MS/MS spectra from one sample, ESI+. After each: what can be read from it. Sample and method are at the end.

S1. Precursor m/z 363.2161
80.948 (193), 90.977 (832), 97.065 (277, C6H9O+), 109.065 (137, C7H9O+), 121.065 (983, C8H9O+), 122.068 (119), 123.081 (146, C8H11O+), 135.080 (138, C9H11O+), 145.101 (157, C11H13+), 158.964 (344), 187.112 (129, C13H15O+), 267.174 (234, C19H23O+ (C2H8O4 lost)), 291.174 (111), 309.184 (296), 310.188 (122), 327.195 (263, C21H27O3+ (2 H2O lost)), 345.206 (169, C21H29O4+ (H2O lost)), 363.216 (999, precursor)
Which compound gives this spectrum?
[M+H]+ of C21H30O5; best candidate, uncertain: Hydrocortisone, CC12CCC(=O)C=C1CCC1C2C(O)CC2(C)C1CCC2(O)C(=O)CO. Class: Steroids and steroid derivatives. (p = 0.62). Retention 206 s.
Ranked candidates for C21H30O5 [M+H]+: Hydrocortisone, CC12CCC(=O)C=C1CCC1C2C(O)CC2(C)C1CCC2(O)C(=O)CO: 62%; CC12CCC(=O)C=C1CCC1(O)C2CCC2(C)C1CCC2(O)C(=O)CO: 5%; 18-hydroxycorticosterone, CC12CCC(=O)C=C1CCC1C2C(O)CC2(CO)C(C(=O)CO)CCC12: 5%; CC12CCC(=O)C=C1CCC1C2C(O)CC2(C)C1CCC21OC1(O)CO: 3%; CC12CCC(=O)C=C1CCC1C3CCC(O)(C(=O)CO)C3(C)CCC12O: 3%; other: 22%

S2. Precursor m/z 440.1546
51.009 (10), 80.948 (21), 90.977 (102), 98.919 (15), 110.999 (12), 114.061 (13), 130.908 (13), 158.964 (33), 185.096 (999, C13H13O+), 186.099 (123), 291.753 (14), 300.353 (13), 307.235 (12), 334.210 (15), 389.761 (15)
Annotation?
Ion formula probably C20H26NO10+. Another ion of the same compound would help confirm this. (p = 0.66). Retention 207 s.

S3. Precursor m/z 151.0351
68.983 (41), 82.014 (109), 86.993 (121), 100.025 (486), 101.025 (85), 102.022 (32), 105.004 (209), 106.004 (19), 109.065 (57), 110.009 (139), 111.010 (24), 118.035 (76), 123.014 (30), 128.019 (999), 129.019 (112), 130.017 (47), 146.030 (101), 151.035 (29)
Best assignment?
Probably not a sample metabolite as such: magnesium adduct ion, MgC5H7N2O2+. (p = 0.79). Retention 210 s.

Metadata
Sample origin: Homo sapiens
Mass spectrometer: Q Exactive
Study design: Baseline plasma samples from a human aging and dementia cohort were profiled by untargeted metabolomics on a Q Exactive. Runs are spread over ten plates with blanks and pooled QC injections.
Material: blood plasma
Study: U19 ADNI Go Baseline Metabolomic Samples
Tags: plasma
